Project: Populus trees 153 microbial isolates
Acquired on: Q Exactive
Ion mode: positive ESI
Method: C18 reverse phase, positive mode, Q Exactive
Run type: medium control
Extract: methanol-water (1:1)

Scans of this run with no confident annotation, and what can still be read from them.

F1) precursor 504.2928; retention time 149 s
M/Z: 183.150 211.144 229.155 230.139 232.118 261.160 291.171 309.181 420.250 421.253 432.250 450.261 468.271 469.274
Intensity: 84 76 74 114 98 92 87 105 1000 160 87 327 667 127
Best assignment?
Mass differences fit 2 H2O to 468.271, 3 H2O to 450.261. Formula candidates: C23H42N3O9+, score 0.17. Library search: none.

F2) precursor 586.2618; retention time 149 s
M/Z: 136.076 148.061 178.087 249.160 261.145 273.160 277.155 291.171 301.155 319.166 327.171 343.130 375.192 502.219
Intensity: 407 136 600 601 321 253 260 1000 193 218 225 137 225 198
label: [C8H10NO+] [C5H10NO4+] [C10H12NO2+] [C14H21N2O2+] [C11H21N2O5+] [C16H21N2O2+] [C15H21N2O3+] [C16H23N2O3+] [C17H21N2O3+] [C17H23N2O4+] [C19H23N2O3+] - [C20H27N2O5+] [C25H32N3O8+ (loss of CH8O4)]
What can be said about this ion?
Ion formula probably C26H40N3O12+.

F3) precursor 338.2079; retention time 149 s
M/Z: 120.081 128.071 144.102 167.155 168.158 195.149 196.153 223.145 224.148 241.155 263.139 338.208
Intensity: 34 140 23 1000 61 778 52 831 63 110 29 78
label: - [C6H10NO2+] - [C10H19N2+] - [C11H19N2O+] - [C12H19N2O2+] - [C12H21N2O3+ (loss of C5H7NO)] - [precursor]
What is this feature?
C17H28N3O4+; most likely C17H27N3O4 as [M+H]+. No structure assigned.

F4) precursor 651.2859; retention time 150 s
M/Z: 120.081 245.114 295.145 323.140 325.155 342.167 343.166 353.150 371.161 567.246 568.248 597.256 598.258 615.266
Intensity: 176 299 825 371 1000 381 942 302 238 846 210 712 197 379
label: - [C10H17N2O5+] [C18H19N2O2+] [C19H19N2O3+] [C19H21N2O3+] [C15H24N3O6+] [C19H23N2O4+] [C20H21N2O4+] [C20H23N2O5+] - - [C30H37N4O9+ (loss of 3 H2O)] - [C30H39N4O10+ (loss of 2 H2O)]
Annotation?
C30H43N4O12+; most likely C30H42N4O12 as [M+H]+. No structure assigned.

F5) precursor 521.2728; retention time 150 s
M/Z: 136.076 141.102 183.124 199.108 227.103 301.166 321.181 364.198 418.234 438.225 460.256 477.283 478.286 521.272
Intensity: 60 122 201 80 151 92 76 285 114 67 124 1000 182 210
label: [C8H10NO+] [C7H13N2O+] [C8H15N4O+] [C9H15N2O3+] [C10H15N2O4+] [C16H21N4O2+] [C17H25N2O4+] [C17H26N5O4+] [C22H32N3O5+] [C21H32N3O7+ (loss of C3H5N3)] [C23H34N5O5+ (loss of CH3NO2)] [C23H37N6O5+ (loss of CO2)] - [precursor]
Which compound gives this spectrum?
Ion formula probably C24H37N6O7+.

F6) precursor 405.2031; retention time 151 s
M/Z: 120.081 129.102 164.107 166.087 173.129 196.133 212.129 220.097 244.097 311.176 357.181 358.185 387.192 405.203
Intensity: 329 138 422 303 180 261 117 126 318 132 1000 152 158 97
label: - - [C10H14NO+] [C9H12NO2+] [C8H17N2O2+] [C11H18NO2+] [C11H18NO3+] [C12H14NO3+] [C14H14NO3+] [C19H23N2O2+ (loss of C2H6O4)] [C20H25N2O4+ (loss of CH4O2)] - [C21H27N2O5+ (loss of H2O)] [precursor]
Annotation?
C21H29N2O6+; most likely C21H28N2O6 as [M+H]+. No structure assigned.

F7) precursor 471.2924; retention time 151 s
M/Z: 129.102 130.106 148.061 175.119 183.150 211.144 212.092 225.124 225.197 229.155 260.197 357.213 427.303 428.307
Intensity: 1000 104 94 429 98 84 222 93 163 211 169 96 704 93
label: - - [C5H10NO4+] [C6H15N4O2+] [C10H19N2O+] [C11H19N2O2+] [C10H14NO4+] [C11H17N2O3+] [C13H25N2O+] [C11H21N2O3+] [C12H26N3O3+] [C16H29N4O5+] [C20H39N6O4+ (loss of CO2)] -
Annotation?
Ion formula probably C21H39N6O6+.

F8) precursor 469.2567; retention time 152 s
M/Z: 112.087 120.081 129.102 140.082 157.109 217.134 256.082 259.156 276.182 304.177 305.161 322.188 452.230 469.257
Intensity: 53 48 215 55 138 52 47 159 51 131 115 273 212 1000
label: [C5H10N3+] - - [C6H10N3O+] [C6H13N4O+] [C13H17N2O+] - [C14H19N4O+] [C14H22N5O+] [C15H22N5O2+] [C15H21N4O3+] [C15H24N5O3+] [C24H30N5O4+ (loss of NH3)] [precursor]
What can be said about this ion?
[M+H]+ of C24H32N6O4; a weak lead is Arg-Phe-Phe, NC(N)=NCCCC(N)C(=O)NC(Cc1ccccc1)C(=O)NC(Cc1ccccc1)C(=O)O or something close to it. Class: Polypeptides.
Chance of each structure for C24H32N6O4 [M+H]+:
  Arg-Phe-Phe, NC(N)=NCCCC(N)C(=O)NC(Cc1ccccc1)C(=O)NC(Cc1ccccc1)C(=O)O 39%
  Phe-Arg-Phe, NC(N)=NCCCC(NC(=O)C(N)Cc1ccccc1)C(=O)NC(Cc1ccccc1)C(=O)O 5%
  other 56%

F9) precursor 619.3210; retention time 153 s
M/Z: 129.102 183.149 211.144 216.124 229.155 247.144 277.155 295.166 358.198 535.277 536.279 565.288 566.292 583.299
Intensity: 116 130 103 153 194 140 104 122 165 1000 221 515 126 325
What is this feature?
Mass differences fit 2 H2O to 583.299. No formula scored well. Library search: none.

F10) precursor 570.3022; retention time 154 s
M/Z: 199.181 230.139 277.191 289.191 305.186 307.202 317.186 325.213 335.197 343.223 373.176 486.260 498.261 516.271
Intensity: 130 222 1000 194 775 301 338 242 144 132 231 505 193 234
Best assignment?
Mass differences fit 3 H2O to 516.271. No formula scored well. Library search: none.

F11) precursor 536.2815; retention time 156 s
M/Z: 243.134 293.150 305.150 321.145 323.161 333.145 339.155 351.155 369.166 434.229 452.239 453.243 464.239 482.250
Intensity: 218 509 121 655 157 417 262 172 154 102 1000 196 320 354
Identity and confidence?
Mass differences fit 3 H2O to 482.250. No formula scored well. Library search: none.

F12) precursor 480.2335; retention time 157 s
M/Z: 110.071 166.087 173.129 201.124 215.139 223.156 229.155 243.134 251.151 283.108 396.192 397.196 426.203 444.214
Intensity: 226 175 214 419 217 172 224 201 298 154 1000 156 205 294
label: [C5H8N3+] [C9H12NO2+] [C8H17N2O2+] [C9H17N2O3+] [C10H19N2O3+] - [C11H21N2O3+] [C11H19N2O4+] - - [C22H26N3O4+ (loss of CH8O4)] - [C23H28N3O5+ (loss of 3 H2O)] [C23H30N3O6+ (loss of 2 H2O)]
Annotation?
Ion formula probably C23H34N3O8+. This ion alone may not settle the call.

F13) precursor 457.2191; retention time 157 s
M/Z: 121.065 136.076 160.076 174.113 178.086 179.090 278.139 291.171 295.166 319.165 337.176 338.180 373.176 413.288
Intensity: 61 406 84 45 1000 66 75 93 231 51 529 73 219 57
label: [C8H9O+] [C8H10NO+] [C10H10NO+] [C8H16NO3+] [C10H12NO2+] - [C15H20NO4+] [C16H23N2O3+] [C15H23N2O4+] [C17H23N2O4+] [C17H25N2O5+] - [C20H25N2O5+ (loss of CH8O4)] -
Best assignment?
C21H33N2O9+; most likely C21H32N2O9 as [M+H]+. No structure assigned.

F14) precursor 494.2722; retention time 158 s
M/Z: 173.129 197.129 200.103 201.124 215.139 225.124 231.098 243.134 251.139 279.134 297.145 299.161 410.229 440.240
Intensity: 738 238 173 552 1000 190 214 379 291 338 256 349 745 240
label: [C8H17N2O2+] [C10H17N2O2+] [C8H14N3O3+] [C9H17N2O3+] [C10H19N2O3+] [C11H17N2O3+] [C9H15N2O5+] [C11H19N2O4+] [C13H19N2O3+] - - [C14H23N2O5+] [C20H32N3O6+ (loss of CH8O4)] [C21H34N3O7+ (loss of 3 H2O)]
Identity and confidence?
C21H40N3O10+; most likely C21H39N3O10 as [M+H]+. No structure assigned.

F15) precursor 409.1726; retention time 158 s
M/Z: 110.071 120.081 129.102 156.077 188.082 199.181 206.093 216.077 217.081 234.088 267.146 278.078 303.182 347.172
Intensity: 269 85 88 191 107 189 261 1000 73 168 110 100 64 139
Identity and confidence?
Mass differences fit C8H13NO5 to 206.093. Formula candidates: C18H25N4O7+, score 0.59. Top candidate: [M+H]+ of C18H24N4O7. Under C18H25N4O7+: fragments: 347.172 C17H23N4O4+, 303.182 C16H23N4O2+, 278.078 C12H12N3O5+, 267.146 C12H19N4O3+, 234.088 C11H12N3O3+, 216.077 C11H10N3O2+, 206.093 C10H12N3O2+, 188.082 C10H10N3O+, 156.077 C6H10N3O2+, 110.071 C5H8N3+. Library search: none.

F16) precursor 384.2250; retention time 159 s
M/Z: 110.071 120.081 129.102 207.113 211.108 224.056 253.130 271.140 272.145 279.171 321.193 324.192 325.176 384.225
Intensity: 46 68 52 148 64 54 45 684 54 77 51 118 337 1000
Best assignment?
Formula candidates: C17H30N5O5+, score 0.57. Top candidate: [M+H]+ of C17H29N5O5. Under C17H30N5O5+: fragment formulas: 325.176 C16H25N2O5+, 324.192 C16H26N3O4+, 321.193 C16H25N4O3+, 279.171 C15H23N2O3+, 271.140 C11H19N4O4+, 253.130 C11H17N4O3+, 224.056 C10H10NO5+, 211.108 C10H15N2O3+, 207.113 C11H15N2O2+, 110.071 C5H8N3+. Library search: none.

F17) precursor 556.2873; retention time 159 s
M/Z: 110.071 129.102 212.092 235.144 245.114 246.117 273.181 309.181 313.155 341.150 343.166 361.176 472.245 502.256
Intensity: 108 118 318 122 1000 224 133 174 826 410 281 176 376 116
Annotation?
Mass differences fit 3 H2O to 502.256. Small ions: 110.071 C5H8N3+. No formula scored well. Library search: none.

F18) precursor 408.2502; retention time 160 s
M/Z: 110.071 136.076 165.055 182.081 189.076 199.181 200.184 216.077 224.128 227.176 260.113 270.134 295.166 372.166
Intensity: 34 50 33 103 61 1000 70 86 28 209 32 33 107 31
label: - [C8H10NO+] - [C9H12NO3+] [C8H13O5+] [C11H23N2O+] - [C11H10N3O2+] - [C12H23N2O2+] - - [C15H23N2O4+] -
What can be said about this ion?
[M+H]+ of C21H33N3O5; a weak lead is Ile-Leu-Tyr, CCC(C)C(N)C(=O)NC(CC(C)C)C(=O)NC(Cc1ccc(O)cc1)C(=O)O or something close to it.

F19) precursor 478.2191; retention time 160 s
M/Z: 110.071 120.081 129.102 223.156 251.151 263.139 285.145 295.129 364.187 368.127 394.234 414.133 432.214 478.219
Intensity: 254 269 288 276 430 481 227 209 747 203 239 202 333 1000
label: [C5H8N3+] - - - - [C14H19N2O3+] [C13H21N2O5+] [C14H19N2O5+] [C18H26N3O5+] - [C20H32N3O5+ (loss of C3O3)] - [C22H30N3O6+ (loss of CH2O2)] [precursor]
What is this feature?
C23H32N3O8+; most likely C23H31N3O8 as [M+H]+. No structure assigned.

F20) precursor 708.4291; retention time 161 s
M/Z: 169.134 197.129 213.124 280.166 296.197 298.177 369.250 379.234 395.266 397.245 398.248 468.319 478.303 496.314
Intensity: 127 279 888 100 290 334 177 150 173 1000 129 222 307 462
label: [C9H17N2O+] [C10H17N2O2+] [C10H17N2O3+] [C14H22N3O3+] [C15H26N3O3+] [C14H24N3O4+] [C18H33N4O4+] - - - - - - [C24H42N5O6+]
What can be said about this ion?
Likely CC(C)C(NC(=O)C(NC(=O)C1CCCN1C(=O)C(N)C(C)O)C(C)C)C(=O)NC(C(=O)N1CCCC1C(=O)N1CCCC1C(=O)O)C(C)C or a close isomer (C34H57N7O9, [M+H]+).
Chance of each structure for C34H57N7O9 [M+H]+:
  CC(C)C(NC(=O)C(NC(=O)C1CCCN1C(=O)C(N)C(C)O)C(C)C)C(=O)NC(C(=O)N1CCCC1C(=O)N1CCCC1C(=O)O)C(C)C 80%
  other 20%

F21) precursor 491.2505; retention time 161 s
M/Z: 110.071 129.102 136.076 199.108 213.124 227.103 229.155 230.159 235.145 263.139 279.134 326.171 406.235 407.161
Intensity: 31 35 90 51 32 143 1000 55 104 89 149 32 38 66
label: - - [C8H10NO+] [C9H15N2O3+] - [C10H15N2O4+] [C11H21N2O3+] - [C13H19N2O2+] [C14H19N2O3+] [C14H19N2O4+] - - -
Annotation?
Ion formula probably C24H35N4O7+.

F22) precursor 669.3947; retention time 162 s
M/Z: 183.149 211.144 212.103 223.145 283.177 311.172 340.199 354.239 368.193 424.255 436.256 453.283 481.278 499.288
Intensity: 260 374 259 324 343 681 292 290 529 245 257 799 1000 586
label: [C10H19N2O+] [C11H19N2O2+] [C9H14N3O3+] [C12H19N2O2+] [C13H23N4O3+] - [C15H26N5O4+] - [C16H26N5O5+] - - - [C22H37N6O6+] [C22H39N6O7+]
What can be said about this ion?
C30H53N8O9+; most likely C30H52N8O9 as [M+H]+. No structure assigned.

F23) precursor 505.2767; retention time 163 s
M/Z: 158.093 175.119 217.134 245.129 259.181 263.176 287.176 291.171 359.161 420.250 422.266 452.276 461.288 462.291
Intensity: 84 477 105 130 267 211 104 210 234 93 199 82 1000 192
label: [C6H12N3O2+] [C6H15N4O2+] [C13H17N2O+] [C14H17N2O2+] [C16H23N2O+] [C15H23N2O2+] [C17H23N2O2+] [C16H23N2O3+] [C19H23N2O5+] [C22H34N3O5+ (loss of C2H3N3O)] [C22H36N3O5+ (loss of C2HN3O)] - [C23H37N6O4+ (loss of CO2)] -
What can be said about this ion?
Ion formula probably C24H37N6O6+. A better scan would help confirm this.

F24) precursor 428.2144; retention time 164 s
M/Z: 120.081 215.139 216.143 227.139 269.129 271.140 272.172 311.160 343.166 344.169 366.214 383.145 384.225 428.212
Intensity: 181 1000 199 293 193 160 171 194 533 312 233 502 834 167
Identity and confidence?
Mass differences fit CO2 to 384.225. No formula scored well. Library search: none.

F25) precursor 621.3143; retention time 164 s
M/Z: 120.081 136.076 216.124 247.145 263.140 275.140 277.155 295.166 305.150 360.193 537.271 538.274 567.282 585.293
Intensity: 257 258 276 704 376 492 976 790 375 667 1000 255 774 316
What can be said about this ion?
Mass differences fit 2 H2O to 585.293, 3 H2O to 567.282. Small ions: 136.076 C8H10NO+. Commonly read as 136.076 (tyrosine immonium), though other structures fit. No formula scored well. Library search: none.

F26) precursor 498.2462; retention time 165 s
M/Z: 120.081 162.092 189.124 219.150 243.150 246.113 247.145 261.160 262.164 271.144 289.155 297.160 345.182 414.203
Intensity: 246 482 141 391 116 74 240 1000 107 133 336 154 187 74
label: - [C10H12NO+] [C8H17N2O3+] [C13H19N2O+] [C15H19N2O+] [C14H16NO3+] [C14H19N2O2+] [C15H21N2O2+] - [C16H19N2O2+] [C16H21N2O3+] - [C19H25N2O4+] [C22H28N3O5+ (loss of CH8O4)]
What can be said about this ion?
C23H36N3O9+; most likely C23H35N3O9 as [M+H]+. No structure assigned.

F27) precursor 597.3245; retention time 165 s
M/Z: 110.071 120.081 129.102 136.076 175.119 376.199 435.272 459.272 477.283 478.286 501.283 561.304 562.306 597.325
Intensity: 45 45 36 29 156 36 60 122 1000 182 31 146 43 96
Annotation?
Mass differences fit 2 H2O to 561.304. No formula scored well. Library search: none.

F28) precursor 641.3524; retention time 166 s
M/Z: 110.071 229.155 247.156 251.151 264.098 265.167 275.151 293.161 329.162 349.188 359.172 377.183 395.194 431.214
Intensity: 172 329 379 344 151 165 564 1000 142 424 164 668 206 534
label: [C5H8N3+] [C11H21N2O3+] [C13H19N4O+] [C12H19N4O2+] [C12H14N3O4+] [C13H21N4O2+] [C14H19N4O2+] [C14H21N4O3+] [C17H21N4O3+] [C17H25N4O4+] [C18H23N4O4+] [C18H25N4O5+] [C18H27N4O6+] [C18H31N4O8+]
Identity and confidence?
C29H49N6O10+; most likely C29H48N6O10 as [M+H]+. No structure assigned. A better scan would help confirm this.

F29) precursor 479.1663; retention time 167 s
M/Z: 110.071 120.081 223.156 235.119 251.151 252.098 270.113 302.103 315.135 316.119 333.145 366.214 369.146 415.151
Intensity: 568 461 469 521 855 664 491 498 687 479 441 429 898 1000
label: - - - - - - [C16H16NO3+] [C16H16NO5+] [C17H19N2O4+] [C17H18NO5+] [C17H21N2O5+] - [C20H21N2O5+] [C21H23N2O7+ (loss of CH2O2 + H2O)]
What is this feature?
C22H27N2O10+; most likely C22H26N2O10 as [M+H]+. No structure assigned. A better scan would help confirm this.
